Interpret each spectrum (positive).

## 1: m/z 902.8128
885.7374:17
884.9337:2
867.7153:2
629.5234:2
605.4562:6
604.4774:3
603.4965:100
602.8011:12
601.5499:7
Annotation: Ion formula probably C57H108NO6+. tR 1766 s.
Fragment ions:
603.4965: C38H67O5+

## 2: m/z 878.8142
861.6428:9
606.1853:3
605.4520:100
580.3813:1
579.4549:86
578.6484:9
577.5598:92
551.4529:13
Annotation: Composition C55H108NO6+; not identified further. A better scan would help confirm this. Much of the strong signal is not assigned to this ion. tR 1713 s.

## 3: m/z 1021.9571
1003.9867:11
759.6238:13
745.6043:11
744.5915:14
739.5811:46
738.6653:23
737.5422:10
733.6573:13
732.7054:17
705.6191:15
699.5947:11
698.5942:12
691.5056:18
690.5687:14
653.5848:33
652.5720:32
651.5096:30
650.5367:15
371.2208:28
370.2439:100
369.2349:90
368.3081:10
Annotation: Ion formula probably C72H123O2+. What was isolated is the M+2 isotope of that ion. tR 1742 s.

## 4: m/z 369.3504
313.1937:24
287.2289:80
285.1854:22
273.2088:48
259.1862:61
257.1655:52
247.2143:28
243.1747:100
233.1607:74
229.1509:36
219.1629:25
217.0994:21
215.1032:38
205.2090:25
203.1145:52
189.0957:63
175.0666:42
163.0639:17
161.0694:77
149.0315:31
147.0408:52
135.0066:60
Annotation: Composition C27H45+; not identified further. A better scan would help confirm this. Much of the strong signal is not assigned to this ion. tR 1743 s.

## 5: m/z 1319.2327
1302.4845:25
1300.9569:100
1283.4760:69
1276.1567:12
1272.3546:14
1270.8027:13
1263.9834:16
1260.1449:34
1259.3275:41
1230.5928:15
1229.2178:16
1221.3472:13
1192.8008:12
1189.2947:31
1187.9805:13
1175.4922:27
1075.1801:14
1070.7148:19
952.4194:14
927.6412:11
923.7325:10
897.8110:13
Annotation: Ion formula probably C90H160NO4+. Another ion of the same compound would help confirm this. tR 1749 s.

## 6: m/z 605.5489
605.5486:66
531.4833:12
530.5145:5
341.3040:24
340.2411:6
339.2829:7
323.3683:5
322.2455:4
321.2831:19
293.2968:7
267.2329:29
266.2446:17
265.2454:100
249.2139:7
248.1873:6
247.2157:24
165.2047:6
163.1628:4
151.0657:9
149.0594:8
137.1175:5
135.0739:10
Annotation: Ion formula probably C39H73O4+. Much of the strong signal is not assigned to this ion. tR 1717 s.

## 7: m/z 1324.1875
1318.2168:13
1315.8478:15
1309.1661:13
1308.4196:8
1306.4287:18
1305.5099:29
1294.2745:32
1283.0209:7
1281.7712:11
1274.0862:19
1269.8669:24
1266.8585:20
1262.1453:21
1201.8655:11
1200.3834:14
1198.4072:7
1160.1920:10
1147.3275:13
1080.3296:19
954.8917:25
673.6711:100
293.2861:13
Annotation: Composition C90H156NaO4+; not identified further. Another ion of the same compound would help confirm this. Much of the strong signal is not assigned to this ion. tR 1741 s.

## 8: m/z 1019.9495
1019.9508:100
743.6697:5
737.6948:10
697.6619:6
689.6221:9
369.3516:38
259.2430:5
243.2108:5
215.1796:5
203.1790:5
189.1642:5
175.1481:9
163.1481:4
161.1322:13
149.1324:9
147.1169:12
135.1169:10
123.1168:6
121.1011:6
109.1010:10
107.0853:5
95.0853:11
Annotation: Likely formula C72H122O2 ([M+H]+, ion C72H123O2+). A better scan would help confirm this. tR 1739 s.
Fragment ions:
95.0853: C7H11+
107.0853: C8H11+
109.1010: C8H13+
121.1011: C9H13+
123.1168: C9H15+
135.1169: C10H15+
147.1169: C11H15+
149.1324: C11H17+
161.1322: C12H17+
163.1481: C12H19+
175.1481: C13H19+
189.1642: C14H21+
203.1790: C15H23+
215.1796: C16H23+
243.2108: C18H27+
259.2430: C19H31+
369.3516: C27H45+
689.6221: C48H81O2+
697.6619: C51H85+
737.6948: C54H89+
743.6697: C52H87O2+
1019.9508: C72H123O2+ precursor
Possible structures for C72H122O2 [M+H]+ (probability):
CC(C)CCCC(C)C1CCC2C3CC=C4CC(CCCCCCCCC=CCCCCCCCC(=O)OC5CCC6(C)C(=CCC7C6CCC6(C)C(C(C)CCCC(C)C)CCC76)C5)CCC4(C)C3CCC12C, p=25%
something else, p=75%

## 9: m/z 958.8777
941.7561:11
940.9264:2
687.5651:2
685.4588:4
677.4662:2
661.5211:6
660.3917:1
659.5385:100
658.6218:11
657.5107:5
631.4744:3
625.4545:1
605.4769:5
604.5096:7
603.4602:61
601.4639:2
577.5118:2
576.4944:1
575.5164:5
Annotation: Ion formula probably C61H116NO6+. Much of the strong signal is not assigned to this ion. tR 1772 s.

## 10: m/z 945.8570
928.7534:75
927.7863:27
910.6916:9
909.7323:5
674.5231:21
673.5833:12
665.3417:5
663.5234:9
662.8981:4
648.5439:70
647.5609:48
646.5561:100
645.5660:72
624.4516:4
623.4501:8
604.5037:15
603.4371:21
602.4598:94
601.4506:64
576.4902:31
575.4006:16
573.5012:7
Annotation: Composition C59H113N2O6+; not identified further. Another ion of the same compound would help confirm this. tR 1714 s.

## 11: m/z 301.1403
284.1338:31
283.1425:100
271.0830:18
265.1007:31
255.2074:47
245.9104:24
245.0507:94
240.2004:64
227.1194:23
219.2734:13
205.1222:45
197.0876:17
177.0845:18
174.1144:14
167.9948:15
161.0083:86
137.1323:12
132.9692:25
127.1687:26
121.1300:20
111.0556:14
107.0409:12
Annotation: Ion formula probably C16H22NaO4+. A better scan would help confirm this. Much of the strong signal is not assigned to this ion. tR 1734 s.

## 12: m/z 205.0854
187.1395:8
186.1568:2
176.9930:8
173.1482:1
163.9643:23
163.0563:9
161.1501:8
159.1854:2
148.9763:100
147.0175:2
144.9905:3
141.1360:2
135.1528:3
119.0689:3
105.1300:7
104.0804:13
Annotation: Ion formula probably C12H13O3+. A better scan would help confirm this. Much of the strong signal is not assigned to this ion. tR 1777 s.

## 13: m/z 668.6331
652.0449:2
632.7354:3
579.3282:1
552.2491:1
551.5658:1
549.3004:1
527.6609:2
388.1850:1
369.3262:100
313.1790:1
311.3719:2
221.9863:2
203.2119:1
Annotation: Ion formula probably C45H82NO2+. A better scan would help confirm this. Much of the strong signal is not assigned to this ion. tR 1746 s.

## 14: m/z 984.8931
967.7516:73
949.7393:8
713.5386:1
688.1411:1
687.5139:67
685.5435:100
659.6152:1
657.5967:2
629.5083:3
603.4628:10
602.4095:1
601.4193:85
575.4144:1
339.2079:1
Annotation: Ion formula probably C63H118NO6+. A better scan would help confirm this. Much of the strong signal is not assigned to this ion. tR 1752 s.

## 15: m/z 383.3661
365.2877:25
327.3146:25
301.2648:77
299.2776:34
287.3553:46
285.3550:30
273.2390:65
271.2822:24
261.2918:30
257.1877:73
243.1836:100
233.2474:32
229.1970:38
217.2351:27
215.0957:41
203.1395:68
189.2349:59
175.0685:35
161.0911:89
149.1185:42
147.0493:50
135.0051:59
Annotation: Composition C28H47+; not identified further. A better scan would help confirm this. Much of the strong signal is not assigned to this ion. tR 1761 s.

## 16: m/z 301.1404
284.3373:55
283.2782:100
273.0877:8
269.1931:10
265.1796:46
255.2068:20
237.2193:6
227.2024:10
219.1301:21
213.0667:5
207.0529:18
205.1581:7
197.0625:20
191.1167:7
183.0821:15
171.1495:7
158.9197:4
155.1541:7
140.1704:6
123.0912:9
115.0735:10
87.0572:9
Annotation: Ion formula probably C16H22NaO4+. A better scan would help confirm this. tR 1788 s.

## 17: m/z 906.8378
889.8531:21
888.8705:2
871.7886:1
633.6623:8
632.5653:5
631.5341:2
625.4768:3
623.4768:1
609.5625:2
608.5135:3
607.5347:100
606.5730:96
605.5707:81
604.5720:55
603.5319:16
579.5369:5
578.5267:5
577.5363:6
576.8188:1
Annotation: Composition C57H110NO6+; not identified further. What was isolated is the M+2 isotope of that ion. tR 1721 s.

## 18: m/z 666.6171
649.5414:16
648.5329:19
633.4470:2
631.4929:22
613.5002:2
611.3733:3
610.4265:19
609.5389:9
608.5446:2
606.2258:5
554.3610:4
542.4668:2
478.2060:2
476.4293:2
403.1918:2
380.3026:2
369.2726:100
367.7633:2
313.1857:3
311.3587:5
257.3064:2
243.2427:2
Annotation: Ion formula probably C45H80NO2+. A better scan would help confirm this. Much of the strong signal is not assigned to this ion. tR 1726 s.

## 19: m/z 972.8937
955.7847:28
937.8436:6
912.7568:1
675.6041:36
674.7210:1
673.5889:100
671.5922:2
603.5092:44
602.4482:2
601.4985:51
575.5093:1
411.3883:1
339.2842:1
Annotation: Composition C62H118NO6+; not identified further. Much of the strong signal is not assigned to this ion. tR 1757 s.

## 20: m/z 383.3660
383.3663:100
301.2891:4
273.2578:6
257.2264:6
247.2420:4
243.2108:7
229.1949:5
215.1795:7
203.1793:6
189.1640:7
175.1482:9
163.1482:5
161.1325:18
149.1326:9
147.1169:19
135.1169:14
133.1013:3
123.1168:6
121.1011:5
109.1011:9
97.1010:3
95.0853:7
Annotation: Composition C28H47+; not identified further. Class: Steroids and steroid derivatives. tR 1719 s.
Fragment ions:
95.0853: C7H11+
97.1010: C7H13+
109.1011: C8H13+
121.1011: C9H13+
123.1168: C9H15+
133.1013: C10H13+
135.1169: C10H15+
147.1169: C11H15+
149.1326: C11H17+
161.1325: C12H17+
163.1482: C12H19+
175.1482: C13H19+
189.1640: C14H21+ loss of C14H26
203.1793: C15H23+ loss of C13H24
215.1795: C16H23+ loss of C12H24
229.1949: C17H25+ loss of C11H22
243.2108: C18H27+ loss of C10H20
247.2420: C18H31+ loss of C10H16
257.2264: C19H29+ loss of C9H18
273.2578: C20H33+ loss of C8H14
301.2891: C22H37+ loss of C6H10
383.3663: C28H47+ precursor
Possible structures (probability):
Campesterol, CC(C)C(C)CCC(C)C1CCC2C3CC=C4CC(O)CCC4(C)C3CCC12C as [M+H-H2O]+, p=30%
6alpha-hydroxycampestanol, CC(C)C(C)CCC(C)C1CCC2C3CC(O)C4CC(O)CCC4(C)C3CCC12C as [M+H-2H2O]+, p=4%
something else, p=66%

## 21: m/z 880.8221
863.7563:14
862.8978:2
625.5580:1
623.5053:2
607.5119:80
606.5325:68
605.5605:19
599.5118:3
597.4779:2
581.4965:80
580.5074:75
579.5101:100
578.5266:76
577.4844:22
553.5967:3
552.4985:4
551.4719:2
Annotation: Ion formula probably C55H108NO6+. What was isolated is the M+2 isotope of that ion. tR 1716 s.

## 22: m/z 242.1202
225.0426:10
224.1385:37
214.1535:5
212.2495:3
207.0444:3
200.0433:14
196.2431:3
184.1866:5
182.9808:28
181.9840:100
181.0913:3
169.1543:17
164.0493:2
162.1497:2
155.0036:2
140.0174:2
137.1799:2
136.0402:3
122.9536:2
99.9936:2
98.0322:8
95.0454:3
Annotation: Ion formula probably C12H20NO2S+. A better scan would help confirm this. Much of the strong signal is not assigned to this ion. tR 1792 s.

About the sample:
Organism or sample type: Homo sapiens
MS platform: LTQ Velos ETD
Method: LC-MS/MS lipidomics positive mode
Clinical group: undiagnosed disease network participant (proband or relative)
Material: blood plasma
Dataset: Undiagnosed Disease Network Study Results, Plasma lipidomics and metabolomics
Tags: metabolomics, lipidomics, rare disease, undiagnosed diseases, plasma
